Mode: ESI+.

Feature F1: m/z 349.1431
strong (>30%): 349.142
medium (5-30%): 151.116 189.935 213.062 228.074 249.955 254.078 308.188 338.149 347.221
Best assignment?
Best ion formula, uncertain: C20H22NaO4+. This scan alone may not settle the call. It comes off at 623 s.

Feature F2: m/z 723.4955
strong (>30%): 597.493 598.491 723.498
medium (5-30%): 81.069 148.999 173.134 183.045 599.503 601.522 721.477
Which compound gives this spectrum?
Best ion formula, uncertain: C41H72O8P+. This scan alone may not settle the call. It comes off at 610 s.

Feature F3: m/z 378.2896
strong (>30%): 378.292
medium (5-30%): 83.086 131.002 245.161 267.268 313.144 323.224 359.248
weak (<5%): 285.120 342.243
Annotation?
By mass alone: 83.086 C6H11+. No formula scored well. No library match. It comes off at 617 s.

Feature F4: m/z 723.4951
strong (>30%): 597.487 723.493 [C41H72O8P+ precursor]
medium (5-30%): 93.070 [C7H9+] 95.086 [C7H11+] 135.116 [C10H15+] 148.999 [C4H6O4P+] 598.495 [C39H66O4+•] 599.500 [C39H67O4+ loss of C2H5O4P] 601.521 [C39H69O4+ loss of C2H3O4P] 721.476
Identity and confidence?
Likely formula C41H71O8P ([M+H]+, ion C41H72O8P+). Class: Glycerophospholipids. Confidence 0.87. It comes off at 611 s.
Possible structures for C41H71O8P [M+H]+ (probability): CCC=CCC=CCC=CCCCCCCCC(=O)OC(COC(=O)CCCCCCCC=CCC=CCCCCC)COP(=O)(O)OCC 30% | other 70%

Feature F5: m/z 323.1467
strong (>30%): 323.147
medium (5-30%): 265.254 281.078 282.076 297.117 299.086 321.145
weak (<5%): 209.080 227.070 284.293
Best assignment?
Best ion formula, uncertain: C15H24NaO6+. The call may need more than this one scan. It comes off at 607 s.

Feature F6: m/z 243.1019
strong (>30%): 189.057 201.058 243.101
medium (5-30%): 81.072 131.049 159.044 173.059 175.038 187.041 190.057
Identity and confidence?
The ion is C15H15O3+. This scan alone may not settle the call. It comes off at 600 s.

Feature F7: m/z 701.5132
strong (>30%): 575.505 [C37H67O4+ loss of C2H7O4P] 576.506
medium (5-30%): 183.041 [C5H12O5P+] 313.277 573.487 [C37H65O4+ loss of C2H9O4P] 574.479 577.508 638.185
weak (<5%): 81.070 [C6H9+] 698.207
Best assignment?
[M+H]+ of C39H73O8P; a weak lead is 1-palmitoyl-2-linoleoyl-glycero-3-phosphoethanol, CCCCCC=CCC=CCCCCCCCC(=O)OC(COC(=O)CCCCCCCCCCCCCCC)COP(=O)(O)OCC or something close to it. Class: Glycerophospholipids. Confidence 0.57. It comes off at 624 s.
Possible structures for C39H73O8P [M+H]+ (probability): 1-palmitoyl-2-linoleoyl-glycero-3-phosphoethanol, CCCCCC=CCC=CCCCCCCCC(=O)OC(COC(=O)CCCCCCCCCCCCCCC)COP(=O)(O)OCC 57% | CCCCCC=CCC=CCCCCCCCC(=O)OCC(COP(=O)(O)OCC)OC(=O)CCCCCCCCCCCCCCC 9% | other 34%

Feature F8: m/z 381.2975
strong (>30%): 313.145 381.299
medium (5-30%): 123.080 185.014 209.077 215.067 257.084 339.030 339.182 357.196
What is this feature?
Best ion formula, uncertain: C21H42NaO4+. Another ion of the same compound would help confirm this. Some main peaks are unassigned, so the spectrum may be mixed. It comes off at 608 s.

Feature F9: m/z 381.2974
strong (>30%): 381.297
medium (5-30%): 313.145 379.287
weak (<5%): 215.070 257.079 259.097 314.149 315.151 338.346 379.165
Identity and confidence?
The ion is C21H42NaO4+. Another ion of the same compound would help confirm this. It comes off at 614 s.

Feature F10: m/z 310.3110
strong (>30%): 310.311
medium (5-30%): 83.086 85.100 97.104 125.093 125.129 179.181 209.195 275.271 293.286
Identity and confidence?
Likely the lipid FA 20:1 amide (C20H39NO, [M+H]+). It comes off at 618 s.

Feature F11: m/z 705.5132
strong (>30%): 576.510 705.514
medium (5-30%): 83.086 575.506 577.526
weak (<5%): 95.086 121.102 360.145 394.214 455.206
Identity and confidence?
By mass alone: 95.086 C7H11+, 83.086 C6H11+. No formula scored well. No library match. It comes off at 622 s.

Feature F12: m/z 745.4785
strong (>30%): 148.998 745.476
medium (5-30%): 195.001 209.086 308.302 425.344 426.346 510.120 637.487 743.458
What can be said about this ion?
Best ion formula, uncertain: C41H71NaO8P+. Another ion of the same compound would help confirm this. It comes off at 624 s.

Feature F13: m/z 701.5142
strong (>30%): 573.492 575.501 [C37H67O4+ loss of C2H7O4P] 576.509 [C37H68O4+•]
medium (5-30%): 183.040 313.271 345.238 437.199 574.491 653.262 654.259
Identity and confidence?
[M+H]+ of C39H73O8P; a weak lead is 1-palmitoyl-2-linoleoyl-glycero-3-phosphoethanol, CCCCCC=CCC=CCCCCCCCC(=O)OC(COC(=O)CCCCCCCCCCCCCCC)COP(=O)(O)OCC or something close to it. This scan alone may not settle the call. Confidence 0.67. It comes off at 618 s.
Possible structures for C39H73O8P [M+H]+ (probability): 1-palmitoyl-2-linoleoyl-glycero-3-phosphoethanol, CCCCCC=CCC=CCCCCCCCC(=O)OC(COC(=O)CCCCCCCCCCCCCCC)COP(=O)(O)OCC 17% | CCCCCCCC=CCCCCCCCC(=O)OCC(COP(=O)(O)OCC)OC(=O)CCCCCCCC=CCCCCCCC 7% | CCCCCC=CCC=CCCCCCCCC(=O)OCC(COP(=O)(O)OCC)OC(=O)CCCCCCCCCCCCCCC 4% | CCCCC=CCC=CCCCCCCCC(=O)OC(COC(=O)CCCCCCCCCCCCCCCC)COP(=O)(O)OCC 3% | CCCCCC=CCCCCCCCC(=O)OCC(COP(=O)(O)OCC)OC(=O)CCCCCCCC=CCCCCCCCCC 3% | other 66%

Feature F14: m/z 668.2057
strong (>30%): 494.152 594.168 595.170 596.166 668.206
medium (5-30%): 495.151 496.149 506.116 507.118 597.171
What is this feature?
Candidate ion formulas, none certain: C30H35N3NaO13+ (score 0.09, explains 100%). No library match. It comes off at 620 s.

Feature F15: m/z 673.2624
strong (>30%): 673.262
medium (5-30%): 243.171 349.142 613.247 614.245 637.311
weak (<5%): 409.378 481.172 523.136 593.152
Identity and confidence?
Best ion formula, uncertain: C36H42NaO11+. This scan alone may not settle the call. It comes off at 592 s.

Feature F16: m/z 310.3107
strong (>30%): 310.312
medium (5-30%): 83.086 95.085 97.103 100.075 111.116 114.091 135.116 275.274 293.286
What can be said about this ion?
The ion is C20H40NO+. It comes off at 618 s.

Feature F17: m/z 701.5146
strong (>30%): 575.502 [C37H67O4+ loss of C2H7O4P] 576.505
medium (5-30%): 163.151 183.040 337.267 482.136 573.493 577.518 [C37H69O4+ loss of C2H5O4P] 638.179 639.182
Identity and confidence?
Likely formula C39H73O8P ([M+H]+, ion C39H74O8P+). Class: Glycerophospholipids. This scan alone may not settle the call. Confidence 0.85. It comes off at 623 s.
Possible structures for C39H73O8P [M+H]+ (probability): 1-palmitoyl-2-linoleoyl-glycero-3-phosphoethanol, CCCCCC=CCC=CCCCCCCCC(=O)OC(COC(=O)CCCCCCCCCCCCCCC)COP(=O)(O)OCC 16% | CCCCCC=CCC=CCCCCCCCC(=O)OCC(COP(=O)(O)OCC)OC(=O)CCCCCCCCCCCCCCC 4% | CCCCCC=CCCCCCCCC(=O)OCC(COP(=O)(O)OCC)OC(=O)CCCCCCCC=CCCCCCCCCC 4% | CCCC=CCCCCCCCC(=O)OCC(COP(=O)(O)OCC)OC(=O)CCCCCCCCCC=CCCCCCCCCC 4% | CCCCCCCC=CCCCCCCCC(=O)OCC(COP(=O)(O)OCC)OC(=O)CCCCCCCC=CCCCCCCC 3% | other 69%

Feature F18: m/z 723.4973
strong (>30%): 597.489 [C39H65O4+ loss of C2H7O4P] 598.489 599.505 [C39H67O4+ loss of C2H5O4P] 661.329 720.342 723.496 [C41H72O8P+ precursor]
medium (5-30%): 148.997 601.526 662.329 721.351
Which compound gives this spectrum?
Likely formula C41H71O8P ([M+H]+, ion C41H72O8P+). Class: Glycerophospholipids. Confidence 0.75. It comes off at 596 s.
Possible structures for C41H71O8P [M+H]+ (probability): CCC=CCC=CCC=CCCCCCCCC(=O)OC(COC(=O)CCCCCCCC=CCC=CCCCCC)COP(=O)(O)OCC 14% | CCC=CCC=CCC=CCC=CCCCCC(=O)OC(COC(=O)CCCCCCCC=CCCCCCCCC)COP(=O)(O)OCC 11% | CCC=CCC=CCC=CCCCCCCCCCC(=O)OC(COC(=O)CCCCCCCC=CCC=CCCC)COP(=O)(O)OCC 11% | CCC=CCC=CCC=CCC=CCCCCCCCCC(=O)OC(COC(=O)CCCCCCCC=CCCCC)COP(=O)(O)OCC 10% | CCC=CCC=CCC=CCC=CCCCCCCC(=O)OC(COC(=O)CCCCCCCC=CCCCCCC)COP(=O)(O)OCC 6% | other 48%

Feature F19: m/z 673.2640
strong (>30%): 673.264 [C37H38N4NaO7+ precursor]
medium (5-30%): 613.242 [C35H34N4NaO5+ loss of C2H4O2] 614.247 641.237 [C36H34N4NaO6+ loss of CH4O]
weak (<5%): 551.204 552.210 597.245 [C35H34N4NaO4+ loss of C2H4O3] 642.251 655.250 [C37H36N4NaO6+ loss of H2O] 656.255
Annotation?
Likely formula C37H38N4O7 ([M+Na]+, ion C37H38N4NaO7+). Another ion of the same compound would help confirm this. Confidence 0.79. It comes off at 594 s.

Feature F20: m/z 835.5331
strong (>30%): 575.506 [C37H67O4+] 576.509
medium (5-30%): 95.086 [C7H11+] 123.115 137.132 [C10H17+] 263.237 [C18H31O+] 337.268 353.274 442.097 466.141
What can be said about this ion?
Likely formula C43H79O13P ([M+H]+, ion C43H80O13P+). Class: Glycerophospholipids. Confidence 0.83. It comes off at 591 s.

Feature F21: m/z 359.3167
strong (>30%): 267.266 341.304 [C21H41O3+ loss of H2O]
medium (5-30%): 81.068 85.101 [C6H13+] 95.086 [C7H11+] 97.101 [C7H13+] 109.101 [C8H13+] 285.283 293.203 342.314
What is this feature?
The ion is C21H43O4+. This scan alone may not settle the call. Confidence 0.97. It comes off at 607 s.

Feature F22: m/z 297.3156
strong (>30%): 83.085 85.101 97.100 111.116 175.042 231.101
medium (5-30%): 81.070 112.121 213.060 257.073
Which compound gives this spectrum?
Likely formula C20H40O ([M+H]+, ion C20H41O+). Some main peaks are unassigned, so the spectrum may be mixed. It comes off at 601 s.

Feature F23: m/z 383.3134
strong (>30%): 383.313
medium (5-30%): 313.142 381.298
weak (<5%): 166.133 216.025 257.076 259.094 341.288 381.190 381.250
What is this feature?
No formula scored well. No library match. It comes off at 605 s.

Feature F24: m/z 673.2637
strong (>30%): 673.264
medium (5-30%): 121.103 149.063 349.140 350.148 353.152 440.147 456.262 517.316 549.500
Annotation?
Best ion formula, uncertain: C36H42NaO11+. This scan alone may not settle the call. It comes off at 591 s.

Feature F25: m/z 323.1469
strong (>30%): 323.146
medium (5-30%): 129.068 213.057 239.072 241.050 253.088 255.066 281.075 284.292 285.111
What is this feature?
Best ion formula, uncertain: C15H24NaO6+. It comes off at 610 s.

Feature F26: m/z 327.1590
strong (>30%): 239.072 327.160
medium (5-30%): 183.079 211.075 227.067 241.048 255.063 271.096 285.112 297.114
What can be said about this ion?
The ion is C20H23O4+. This scan alone may not settle the call. It comes off at 619 s.

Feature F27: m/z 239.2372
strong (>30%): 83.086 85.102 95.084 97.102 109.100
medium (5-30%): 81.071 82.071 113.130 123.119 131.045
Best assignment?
The ion is C16H31O+. This scan alone may not settle the call. It comes off at 595 s.

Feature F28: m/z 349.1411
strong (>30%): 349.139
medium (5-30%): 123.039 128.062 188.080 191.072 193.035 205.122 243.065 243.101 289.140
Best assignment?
Best ion formula, uncertain: C20H22NaO4+. This scan alone may not settle the call. It comes off at 606 s.

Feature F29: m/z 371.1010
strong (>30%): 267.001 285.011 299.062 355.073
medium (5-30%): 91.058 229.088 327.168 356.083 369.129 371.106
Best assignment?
Likely siloxane background ion. This scan alone may not settle the call. Confidence 0.93. It comes off at 605 s.

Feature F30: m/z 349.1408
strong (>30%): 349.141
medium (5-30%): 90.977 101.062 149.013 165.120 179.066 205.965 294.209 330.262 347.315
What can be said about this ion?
Best ion formula, uncertain: C20H22NaO4+. This scan alone may not settle the call. It comes off at 609 s.

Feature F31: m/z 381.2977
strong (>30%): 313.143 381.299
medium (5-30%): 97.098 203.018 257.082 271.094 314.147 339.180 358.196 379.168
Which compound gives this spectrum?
Best ion formula, uncertain: C21H42NaO4+. Another ion of the same compound would help confirm this. Some main peaks are unassigned, so the spectrum may be mixed. It comes off at 606 s.

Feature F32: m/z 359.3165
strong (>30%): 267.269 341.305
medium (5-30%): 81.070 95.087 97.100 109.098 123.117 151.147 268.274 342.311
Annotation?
The ion is C21H43O4+. This scan alone may not settle the call. It comes off at 613 s.

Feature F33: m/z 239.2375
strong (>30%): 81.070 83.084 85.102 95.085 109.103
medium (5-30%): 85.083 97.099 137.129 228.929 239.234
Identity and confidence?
The ion is C16H31O+. This scan alone may not settle the call. It comes off at 597 s.

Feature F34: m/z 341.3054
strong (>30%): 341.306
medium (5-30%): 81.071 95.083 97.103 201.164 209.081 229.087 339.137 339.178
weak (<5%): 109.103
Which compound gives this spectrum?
The ion is C21H41O3+. This scan alone may not settle the call. It comes off at 614 s.

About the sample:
Organism or sample type: Citrus sinensis
Instrument: maXis 4G
Preparation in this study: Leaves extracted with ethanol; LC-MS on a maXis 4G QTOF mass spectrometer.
Extract: ethanol
Method: maXis 4G LC-MS
Material: leaf
Study: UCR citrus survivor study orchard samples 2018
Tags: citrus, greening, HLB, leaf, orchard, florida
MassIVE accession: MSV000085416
